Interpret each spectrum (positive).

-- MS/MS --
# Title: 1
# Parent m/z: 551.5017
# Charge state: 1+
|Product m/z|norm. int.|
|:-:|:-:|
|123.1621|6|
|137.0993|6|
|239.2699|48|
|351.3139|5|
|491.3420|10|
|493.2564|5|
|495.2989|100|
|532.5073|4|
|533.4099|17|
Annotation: Composition C35H67O4+; not identified further. This scan alone may not settle the call. Observed at 1400 s.

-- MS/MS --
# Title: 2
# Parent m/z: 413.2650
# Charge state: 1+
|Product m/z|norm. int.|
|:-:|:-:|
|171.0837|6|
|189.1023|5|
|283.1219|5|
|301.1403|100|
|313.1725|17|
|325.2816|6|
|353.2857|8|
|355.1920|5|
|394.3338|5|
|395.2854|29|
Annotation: Best ion formula, uncertain: C24H38NaO4+. Likely class: Benzene and substituted derivatives. Observed at 1422 s.
Peak assignments: 301.1403 C16H22NaO4+
Structure candidates for C24H38O4 [M+Na]+, most likely first: Diisooctyl phthalate, CC(C)CCCCCOC(=O)c1ccccc1C(=O)OCCCCCC(C)C: 0.07; Dioctyl Phthalate, CCCCCCCCOC(=O)c1ccccc1C(=O)OCCCCCCCC: 0.04; something else: 0.89

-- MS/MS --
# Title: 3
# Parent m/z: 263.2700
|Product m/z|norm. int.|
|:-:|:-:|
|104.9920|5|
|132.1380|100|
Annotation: Best ion formula, uncertain: C14H35N2O2+. Observed at 1410 s.
Peak assignments: 132.1380 C7H18NO+

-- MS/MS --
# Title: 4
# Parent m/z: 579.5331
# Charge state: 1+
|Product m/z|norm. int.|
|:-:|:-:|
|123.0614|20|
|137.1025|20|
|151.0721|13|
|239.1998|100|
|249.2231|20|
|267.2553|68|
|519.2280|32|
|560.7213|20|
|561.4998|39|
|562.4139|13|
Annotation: Composition C37H71O4+; not identified further. This scan alone may not settle the call. Observed at 1459 s.

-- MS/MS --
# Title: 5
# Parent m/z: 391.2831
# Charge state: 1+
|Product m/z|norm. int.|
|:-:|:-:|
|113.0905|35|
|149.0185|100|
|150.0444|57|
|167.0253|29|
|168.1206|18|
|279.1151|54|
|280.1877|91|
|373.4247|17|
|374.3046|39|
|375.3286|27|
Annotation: Best ion formula, uncertain: C24H39O4+. Some main peaks are unassigned, so the spectrum may be mixed. Observed at 1588 s.

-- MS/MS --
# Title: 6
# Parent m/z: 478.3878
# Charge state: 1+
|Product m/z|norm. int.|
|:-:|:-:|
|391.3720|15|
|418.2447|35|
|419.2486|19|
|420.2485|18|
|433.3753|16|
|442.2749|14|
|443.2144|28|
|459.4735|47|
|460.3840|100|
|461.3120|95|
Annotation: Best ion formula, uncertain: C29H52NO4+. This scan alone may not settle the call. Observed at 1546 s.

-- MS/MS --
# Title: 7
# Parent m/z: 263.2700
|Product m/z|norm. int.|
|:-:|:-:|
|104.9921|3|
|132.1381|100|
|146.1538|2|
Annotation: Best ion formula, uncertain: C14H35N2O2+. Observed at 1506 s.
Peak assignments: 132.1381 C7H18NO+

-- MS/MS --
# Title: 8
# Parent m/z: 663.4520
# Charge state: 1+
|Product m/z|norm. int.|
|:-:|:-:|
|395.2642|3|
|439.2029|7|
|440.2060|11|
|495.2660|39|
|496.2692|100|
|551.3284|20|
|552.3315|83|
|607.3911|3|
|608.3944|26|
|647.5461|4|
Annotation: [M+H]+ of C42H63O4P, probably Tris(2,4-di-tert-butylphenyl)phosphate, CC(C)(C)c1ccc(OP(=O)(Oc2ccc(C(C)(C)C)cc2C(C)(C)C)Oc2ccc(C(C)(C)C)cc2C(C)(C)C)c(C(C)(C)C)c1. Likely class: Organic phosphoric acids and derivatives. Observed at 1367 s.
Peak assignments: 439.2029 C26H32O4P+; 495.2660 C30H40O4P+; 496.2692 C30H41O4P+•; 551.3284 C34H48O4P+; 552.3315 C34H49O4P+•; 608.3944 C38H57O4P+•
Structure candidates for C42H63O4P [M+H]+, most likely first: Tris(2,4-di-tert-butylphenyl)phosphate, CC(C)(C)c1ccc(OP(=O)(Oc2ccc(C(C)(C)C)cc2C(C)(C)C)Oc2ccc(C(C)(C)C)cc2C(C)(C)C)c(C(C)(C)C)c1: 0.82; something else: 0.18

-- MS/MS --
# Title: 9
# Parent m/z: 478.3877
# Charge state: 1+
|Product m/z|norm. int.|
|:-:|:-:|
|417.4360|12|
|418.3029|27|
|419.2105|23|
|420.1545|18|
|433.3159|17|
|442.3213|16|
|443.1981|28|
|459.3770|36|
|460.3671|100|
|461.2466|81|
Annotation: Best ion formula, uncertain: C29H52NO4+. This scan alone may not settle the call. Observed at 1591 s.

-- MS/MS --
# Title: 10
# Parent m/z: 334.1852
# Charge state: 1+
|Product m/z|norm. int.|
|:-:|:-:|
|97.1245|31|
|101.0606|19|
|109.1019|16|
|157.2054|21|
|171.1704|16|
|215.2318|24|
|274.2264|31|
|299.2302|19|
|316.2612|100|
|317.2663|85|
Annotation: Low-mass fragments fit 109.1019 C8H13+, 101.0606 C5H9O2+. No confident formula. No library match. Observed at 1401 s.

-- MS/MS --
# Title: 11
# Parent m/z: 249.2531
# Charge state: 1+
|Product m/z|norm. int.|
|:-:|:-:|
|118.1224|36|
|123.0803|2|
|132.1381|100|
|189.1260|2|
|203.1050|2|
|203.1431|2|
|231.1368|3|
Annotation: Low-mass fragments fit 132.1381 C7H18NO+, 118.1224 C6H16NO+. No confident formula. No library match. Observed at 1580 s.

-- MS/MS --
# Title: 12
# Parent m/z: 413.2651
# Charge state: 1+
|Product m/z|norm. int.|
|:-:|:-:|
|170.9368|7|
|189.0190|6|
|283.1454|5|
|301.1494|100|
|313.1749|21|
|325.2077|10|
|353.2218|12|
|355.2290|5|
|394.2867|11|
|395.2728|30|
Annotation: Best ion formula, uncertain: C24H38NaO4+. This scan alone may not settle the call. Observed at 1346 s.

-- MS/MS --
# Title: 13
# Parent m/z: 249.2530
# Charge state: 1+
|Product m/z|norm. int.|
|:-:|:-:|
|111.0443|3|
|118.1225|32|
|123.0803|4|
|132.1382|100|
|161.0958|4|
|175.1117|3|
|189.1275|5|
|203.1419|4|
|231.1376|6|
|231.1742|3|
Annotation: Low-mass fragments fit 132.1382 C7H18NO+, 118.1225 C6H16NO+. No confident formula. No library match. Observed at 1344 s.

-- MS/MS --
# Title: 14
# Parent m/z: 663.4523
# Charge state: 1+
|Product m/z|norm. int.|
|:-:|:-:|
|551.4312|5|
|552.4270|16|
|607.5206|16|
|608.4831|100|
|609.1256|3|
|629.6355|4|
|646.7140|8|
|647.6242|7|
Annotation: Best ion formula, uncertain: C42H64O4P+. This scan alone may not settle the call. Observed at 1505 s.

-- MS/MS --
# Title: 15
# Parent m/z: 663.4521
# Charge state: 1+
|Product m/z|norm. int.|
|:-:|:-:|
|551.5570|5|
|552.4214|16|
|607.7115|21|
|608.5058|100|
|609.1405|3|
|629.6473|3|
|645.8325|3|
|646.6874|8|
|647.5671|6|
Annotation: Best ion formula, uncertain: C42H64O4P+. This scan alone may not settle the call. Some main peaks are unassigned, so the spectrum may be mixed. Observed at 1529 s.

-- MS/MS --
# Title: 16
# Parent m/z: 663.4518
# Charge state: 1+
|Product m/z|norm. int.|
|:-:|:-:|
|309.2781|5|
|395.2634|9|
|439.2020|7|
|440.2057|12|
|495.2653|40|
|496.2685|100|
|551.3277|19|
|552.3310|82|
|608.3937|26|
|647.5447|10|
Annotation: [M+H]+ of C42H63O4P, probably Tris(2,4-di-tert-butylphenyl)phosphate, CC(C)(C)c1ccc(OP(=O)(Oc2ccc(C(C)(C)C)cc2C(C)(C)C)Oc2ccc(C(C)(C)C)cc2C(C)(C)C)c(C(C)(C)C)c1. Observed at 1456 s.

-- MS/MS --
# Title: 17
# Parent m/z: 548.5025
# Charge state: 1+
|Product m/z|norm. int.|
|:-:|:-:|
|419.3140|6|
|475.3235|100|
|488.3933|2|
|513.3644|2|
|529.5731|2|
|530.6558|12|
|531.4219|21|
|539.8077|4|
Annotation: Composition C35H66NO3+; not identified further. This scan alone may not settle the call. Some main peaks are unassigned, so the spectrum may be mixed. Observed at 1409 s.

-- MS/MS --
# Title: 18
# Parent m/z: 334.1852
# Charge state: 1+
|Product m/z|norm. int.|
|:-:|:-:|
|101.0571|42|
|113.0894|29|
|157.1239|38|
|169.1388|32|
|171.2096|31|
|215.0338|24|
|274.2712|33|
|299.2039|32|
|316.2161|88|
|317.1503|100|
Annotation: No confident formula. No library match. Observed at 1342 s.

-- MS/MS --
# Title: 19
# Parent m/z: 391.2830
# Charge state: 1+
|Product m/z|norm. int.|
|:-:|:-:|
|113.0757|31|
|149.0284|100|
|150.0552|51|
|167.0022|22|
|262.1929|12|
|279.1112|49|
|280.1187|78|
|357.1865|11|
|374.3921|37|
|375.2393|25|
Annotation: Best ion formula, uncertain: C24H39O4+. Some main peaks are unassigned, so the spectrum may be mixed. Observed at 1485 s.

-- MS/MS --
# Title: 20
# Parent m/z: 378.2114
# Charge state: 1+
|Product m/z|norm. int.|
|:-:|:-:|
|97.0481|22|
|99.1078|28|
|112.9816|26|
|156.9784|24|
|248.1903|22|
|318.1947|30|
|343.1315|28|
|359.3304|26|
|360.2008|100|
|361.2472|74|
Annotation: Best ion formula, uncertain: C17H32NO8+. This scan alone may not settle the call. Observed at 1369 s.

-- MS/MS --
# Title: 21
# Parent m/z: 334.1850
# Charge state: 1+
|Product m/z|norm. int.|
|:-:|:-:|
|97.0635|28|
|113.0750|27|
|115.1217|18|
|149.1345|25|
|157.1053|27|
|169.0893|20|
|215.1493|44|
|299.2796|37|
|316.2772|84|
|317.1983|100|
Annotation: Low-mass fragments fit 115.1217 C6H15N2+. No confident formula. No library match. Observed at 1370 s.

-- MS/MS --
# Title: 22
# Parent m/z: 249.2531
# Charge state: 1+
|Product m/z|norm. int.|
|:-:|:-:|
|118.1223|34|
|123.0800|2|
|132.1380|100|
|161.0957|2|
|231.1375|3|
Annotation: Low-mass fragments fit 132.1380 C7H18NO+, 118.1223 C6H16NO+. No confident formula. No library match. Observed at 1619 s.

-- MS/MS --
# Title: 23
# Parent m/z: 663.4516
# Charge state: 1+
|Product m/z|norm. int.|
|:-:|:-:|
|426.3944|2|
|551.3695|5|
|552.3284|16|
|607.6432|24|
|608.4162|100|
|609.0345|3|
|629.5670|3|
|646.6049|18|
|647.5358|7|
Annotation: [M+H]+ of C42H63O4P, probably Tris(2,4-di-tert-butylphenyl)phosphate, CC(C)(C)c1ccc(OP(=O)(Oc2ccc(C(C)(C)C)cc2C(C)(C)C)Oc2ccc(C(C)(C)C)cc2C(C)(C)C)c(C(C)(C)C)c1. Likely class: Organic phosphoric acids and derivatives. This scan alone may not settle the call. Observed at 1413 s.
Structure candidates for C42H63O4P [M+H]+, most likely first: Tris(2,4-di-tert-butylphenyl)phosphate, CC(C)(C)c1ccc(OP(=O)(Oc2ccc(C(C)(C)C)cc2C(C)(C)C)Oc2ccc(C(C)(C)C)cc2C(C)(C)C)c(C(C)(C)C)c1: 0.77; something else: 0.23

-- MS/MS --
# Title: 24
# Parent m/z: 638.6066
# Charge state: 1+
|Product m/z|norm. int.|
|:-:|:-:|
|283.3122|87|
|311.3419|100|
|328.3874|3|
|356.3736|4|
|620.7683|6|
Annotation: Best ion formula, uncertain: C40H80NO4+. This scan alone may not settle the call. Some main peaks are unassigned, so the spectrum may be mixed. Observed at 1408 s.

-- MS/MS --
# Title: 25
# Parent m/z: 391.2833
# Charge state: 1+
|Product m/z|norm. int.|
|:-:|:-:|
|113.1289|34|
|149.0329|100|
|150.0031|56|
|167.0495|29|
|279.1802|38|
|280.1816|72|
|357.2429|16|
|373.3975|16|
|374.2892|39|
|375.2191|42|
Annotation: Best ion formula, uncertain: C24H39O4+. This scan alone may not settle the call. Some main peaks are unassigned, so the spectrum may be mixed. Observed at 1370 s.

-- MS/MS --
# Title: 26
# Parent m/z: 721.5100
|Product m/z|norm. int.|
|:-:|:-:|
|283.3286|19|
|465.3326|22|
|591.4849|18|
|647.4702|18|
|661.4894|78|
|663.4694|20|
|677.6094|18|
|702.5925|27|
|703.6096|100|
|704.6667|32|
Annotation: Mass differences fit C2H4O2 to 661.4894. No confident formula. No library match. Observed at 1416 s.

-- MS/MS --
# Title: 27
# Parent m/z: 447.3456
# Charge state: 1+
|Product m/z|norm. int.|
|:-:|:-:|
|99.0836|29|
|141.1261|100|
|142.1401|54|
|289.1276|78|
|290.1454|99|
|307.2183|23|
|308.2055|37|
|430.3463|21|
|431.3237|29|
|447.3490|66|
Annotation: Best ion formula, uncertain: C28H47O4+. Some main peaks are unassigned, so the spectrum may be mixed. Observed at 1421 s.

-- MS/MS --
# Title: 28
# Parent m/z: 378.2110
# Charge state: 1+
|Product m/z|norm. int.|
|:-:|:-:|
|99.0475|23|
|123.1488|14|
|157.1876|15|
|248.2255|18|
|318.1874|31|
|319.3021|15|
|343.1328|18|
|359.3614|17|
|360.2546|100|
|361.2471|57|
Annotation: Best ion formula, uncertain: C17H32NO8+. This scan alone may not settle the call. Some main peaks are unassigned, so the spectrum may be mixed. Observed at 1543 s.

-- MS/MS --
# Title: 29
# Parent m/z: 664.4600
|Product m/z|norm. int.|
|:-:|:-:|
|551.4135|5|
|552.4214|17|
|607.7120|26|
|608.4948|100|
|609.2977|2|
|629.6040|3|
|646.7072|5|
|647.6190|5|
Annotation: Best ion formula, uncertain: C42H64O4P+. What was isolated is the M+1 isotope of that ion. Observed at 1387 s.

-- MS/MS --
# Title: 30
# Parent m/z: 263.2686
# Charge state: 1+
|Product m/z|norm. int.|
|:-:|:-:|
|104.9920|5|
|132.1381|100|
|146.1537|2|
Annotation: Best ion formula, uncertain: C14H35N2O2+. Observed at 1378 s.
Peak assignments: 132.1381 C7H18NO+

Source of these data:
Acquired on: LTQ Velos ETD
Method: LC-MS/MS lipidomics, positive mode
Run type: blank
Study: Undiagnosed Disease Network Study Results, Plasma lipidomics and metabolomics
